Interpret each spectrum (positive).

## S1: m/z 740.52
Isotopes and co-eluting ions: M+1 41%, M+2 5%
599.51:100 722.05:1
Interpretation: Likely the lipid PE 34:1 (C39H76NO8P, [M+Na]+). Another ion of the same compound would help confirm this. Confidence 0.78. Retention 83.7 min. Collision energy 35.

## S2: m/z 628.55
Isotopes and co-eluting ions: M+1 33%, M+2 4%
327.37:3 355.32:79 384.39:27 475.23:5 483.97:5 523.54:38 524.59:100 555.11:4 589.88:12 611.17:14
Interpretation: Ion formula probably C37H74NO6+. A better scan would help confirm this. Retention 83.4 min. Collision energy 35.

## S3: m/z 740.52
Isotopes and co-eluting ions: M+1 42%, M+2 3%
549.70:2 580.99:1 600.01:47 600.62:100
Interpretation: Ion formula probably C39H76NNaO8P+. Another ion of the same compound would help confirm this. Retention 83.7 min. Collision energy 35.

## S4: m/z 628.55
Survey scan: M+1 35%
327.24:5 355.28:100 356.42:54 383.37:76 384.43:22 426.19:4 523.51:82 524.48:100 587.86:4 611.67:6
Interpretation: Likely formula C37H70O6 ([M+NH4]+, ion C37H74NO6+). Confidence 0.74. Retention 83.9 min. Collision energy 35.

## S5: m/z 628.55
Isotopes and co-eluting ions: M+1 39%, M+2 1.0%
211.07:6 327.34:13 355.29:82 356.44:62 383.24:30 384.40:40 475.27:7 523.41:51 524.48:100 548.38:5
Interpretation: Ion formula probably C37H74NO6+. Retention 83.5 min. Collision energy 35.

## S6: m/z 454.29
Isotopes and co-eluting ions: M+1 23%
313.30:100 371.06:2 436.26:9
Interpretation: Ion formula probably C21H45NO7P+. A better scan would help confirm this. Confidence 0.88. Retention 83.4 min. Collision energy 35.

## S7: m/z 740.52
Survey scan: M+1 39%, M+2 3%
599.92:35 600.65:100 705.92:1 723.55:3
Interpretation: Ion formula probably C39H76NNaO8P+. Another ion of the same compound would help confirm this. Retention 83.8 min. Collision energy 35.

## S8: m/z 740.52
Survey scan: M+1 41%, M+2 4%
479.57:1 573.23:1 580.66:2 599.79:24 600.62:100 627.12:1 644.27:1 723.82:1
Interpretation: Ion formula probably C41H75NO8P+. A better scan would help confirm this. Retention 83.3 min. Collision energy 35.

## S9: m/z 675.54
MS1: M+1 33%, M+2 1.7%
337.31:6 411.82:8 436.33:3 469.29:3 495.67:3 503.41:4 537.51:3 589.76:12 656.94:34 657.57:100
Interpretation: Likely inorganic or metal-containing ion. Confidence 0.65. Retention 84.1 min. Collision energy 35.

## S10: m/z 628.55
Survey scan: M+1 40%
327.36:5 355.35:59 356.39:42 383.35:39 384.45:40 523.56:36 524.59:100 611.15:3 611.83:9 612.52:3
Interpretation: Ion formula probably C37H74NO6+. A better scan would help confirm this. Retention 83.5 min. Collision energy 35.

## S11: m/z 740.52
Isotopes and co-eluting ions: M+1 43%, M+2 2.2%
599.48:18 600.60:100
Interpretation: Ion formula probably C41H75NO8P+. A better scan would help confirm this. Retention 83.3 min. Collision energy 35.

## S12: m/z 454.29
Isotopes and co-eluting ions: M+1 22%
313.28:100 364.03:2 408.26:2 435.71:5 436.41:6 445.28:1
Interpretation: Ion formula probably C21H45NO7P+. Confidence 0.55. Retention 83.4 min. Collision energy 35.

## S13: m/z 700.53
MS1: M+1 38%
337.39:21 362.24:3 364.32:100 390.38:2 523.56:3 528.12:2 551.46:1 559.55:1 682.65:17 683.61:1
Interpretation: Ion formula probably C39H75NO7P+. Another ion of the same compound would help confirm this. Confidence 0.71. Retention 83.7 min. Collision energy 35.

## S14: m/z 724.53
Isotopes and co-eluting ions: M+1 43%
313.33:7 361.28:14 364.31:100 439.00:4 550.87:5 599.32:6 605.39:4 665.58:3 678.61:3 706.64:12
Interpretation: Ion formula probably C41H75NO7P+. Another ion of the same compound would help confirm this. Retention 83.6 min. Collision energy 35.

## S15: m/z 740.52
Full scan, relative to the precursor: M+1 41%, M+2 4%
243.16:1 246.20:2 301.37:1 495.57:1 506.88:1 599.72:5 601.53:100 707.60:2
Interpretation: Ion formula probably C41H75NO8P+. A better scan would help confirm this. Retention 83.3 min. Collision energy 35.

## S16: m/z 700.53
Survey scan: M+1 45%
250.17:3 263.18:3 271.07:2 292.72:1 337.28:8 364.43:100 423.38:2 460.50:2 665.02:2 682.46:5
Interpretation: Ion formula probably C39H75NO7P+. Another ion of the same compound would help confirm this. Retention 83.7 min. Collision energy 35.

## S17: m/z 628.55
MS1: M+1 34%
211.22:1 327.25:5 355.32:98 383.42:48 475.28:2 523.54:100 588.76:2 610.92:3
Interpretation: Ion formula probably C37H74NO6+. A better scan would help confirm this. Confidence 0.73. Retention 83.7 min. Collision energy 35.

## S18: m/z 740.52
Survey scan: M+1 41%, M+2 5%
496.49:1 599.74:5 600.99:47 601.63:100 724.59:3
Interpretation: Ion formula probably C39H76NNaO8P+. Another ion of the same compound would help confirm this. Retention 83.7 min. Collision energy 35.

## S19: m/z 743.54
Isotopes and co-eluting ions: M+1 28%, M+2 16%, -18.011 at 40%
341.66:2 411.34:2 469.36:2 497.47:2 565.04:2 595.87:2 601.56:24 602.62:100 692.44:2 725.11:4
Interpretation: Ion formula probably C41H77NO8P+. What was isolated is the M+1 isotope of that ion. Retention 83.4 min. Collision energy 35.

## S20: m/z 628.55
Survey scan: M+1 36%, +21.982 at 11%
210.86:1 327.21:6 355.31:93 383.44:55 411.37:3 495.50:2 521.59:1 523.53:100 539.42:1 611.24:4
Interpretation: Ion formula probably C37H74NO6+. A better scan would help confirm this. Retention 83.3 min. Collision energy 35.

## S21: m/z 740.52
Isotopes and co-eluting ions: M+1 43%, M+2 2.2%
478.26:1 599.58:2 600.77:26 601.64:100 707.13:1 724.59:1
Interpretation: Ion formula probably C41H75NO8P+. A better scan would help confirm this. Retention 83.3 min. Collision energy 35.

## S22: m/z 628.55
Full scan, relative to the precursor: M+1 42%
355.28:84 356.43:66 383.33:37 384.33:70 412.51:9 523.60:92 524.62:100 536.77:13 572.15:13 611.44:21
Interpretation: Ion formula probably C37H74NO6+. A better scan would help confirm this. Retention 83.9 min. Collision energy 35.

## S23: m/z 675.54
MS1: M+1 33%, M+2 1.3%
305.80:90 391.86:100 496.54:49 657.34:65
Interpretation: Likely inorganic or metal-containing ion. Confidence 0.65. Retention 83.6 min. Collision energy 35.

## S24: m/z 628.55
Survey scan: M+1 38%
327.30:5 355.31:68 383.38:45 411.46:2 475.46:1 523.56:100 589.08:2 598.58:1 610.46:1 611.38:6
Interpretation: Ion formula probably C37H74NO6+. A better scan would help confirm this. Confidence 0.73. Retention 83.3 min. Collision energy 35.

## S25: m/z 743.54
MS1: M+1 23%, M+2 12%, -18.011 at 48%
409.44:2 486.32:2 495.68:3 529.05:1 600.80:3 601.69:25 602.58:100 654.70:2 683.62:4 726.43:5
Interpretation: Tentatively the lipid PE 36:3 (C41H76NO8P, [M+H]+). What was isolated is the M+1 isotope of that ion. Confidence 0.69. Retention 83.4 min. Collision energy 35.

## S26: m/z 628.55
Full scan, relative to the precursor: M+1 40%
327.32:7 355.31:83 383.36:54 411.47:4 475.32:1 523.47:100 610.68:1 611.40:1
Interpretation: Ion formula probably C37H74NO6+. Confidence 0.52. Retention 84.2 min. Collision energy 35.

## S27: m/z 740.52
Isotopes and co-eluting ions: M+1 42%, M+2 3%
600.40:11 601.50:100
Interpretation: Ion formula probably C39H76NNaO8P+. Another ion of the same compound would help confirm this. Retention 83.7 min. Collision energy 35.

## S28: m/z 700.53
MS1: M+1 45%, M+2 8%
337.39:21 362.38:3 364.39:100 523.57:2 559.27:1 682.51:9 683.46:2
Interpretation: Ion formula probably C39H75NO7P+. Another ion of the same compound would help confirm this. Confidence 0.61. Retention 83.3 min. Collision energy 35.

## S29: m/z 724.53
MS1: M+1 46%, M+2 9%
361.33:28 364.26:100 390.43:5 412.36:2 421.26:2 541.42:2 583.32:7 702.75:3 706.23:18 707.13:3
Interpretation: Ion formula probably C41H75NO7P+. Confidence 0.74. Retention 83.2 min. Collision energy 35.

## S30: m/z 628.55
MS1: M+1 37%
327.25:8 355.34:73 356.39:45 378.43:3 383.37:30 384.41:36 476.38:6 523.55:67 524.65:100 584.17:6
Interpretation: Ion formula probably C37H74NO6+. A better scan would help confirm this. Retention 84.0 min. Collision energy 35.

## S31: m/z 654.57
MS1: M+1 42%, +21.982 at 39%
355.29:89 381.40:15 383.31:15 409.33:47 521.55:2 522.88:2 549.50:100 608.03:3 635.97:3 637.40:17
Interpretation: Ion formula probably C39H76NO6+. This spectrum alone may not be enough to confirm it. Confidence 0.77. Retention 83.8 min. Collision energy 35.

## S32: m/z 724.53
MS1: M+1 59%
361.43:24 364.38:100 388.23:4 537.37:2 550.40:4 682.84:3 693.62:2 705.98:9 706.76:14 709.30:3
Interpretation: Ion formula probably C41H75NO7P+. Another ion of the same compound would help confirm this. Retention 83.6 min. Collision energy 35.

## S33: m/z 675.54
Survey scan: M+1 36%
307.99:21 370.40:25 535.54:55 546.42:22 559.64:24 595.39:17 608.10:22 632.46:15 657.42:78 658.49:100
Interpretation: Ion formula probably C37H76N2O6P+. Retention 84.0 min. Collision energy 35.

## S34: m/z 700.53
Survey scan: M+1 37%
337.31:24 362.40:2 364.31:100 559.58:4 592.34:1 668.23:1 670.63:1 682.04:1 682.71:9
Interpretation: Ion formula probably C39H75NO7P+. Another ion of the same compound would help confirm this. Confidence 0.65. Retention 83.3 min. Collision energy 35.

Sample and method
Listed for the study as a whole: food metagenome, blank sample
MS platform: LTQ-FT (Thermo Fisher Scientific)
This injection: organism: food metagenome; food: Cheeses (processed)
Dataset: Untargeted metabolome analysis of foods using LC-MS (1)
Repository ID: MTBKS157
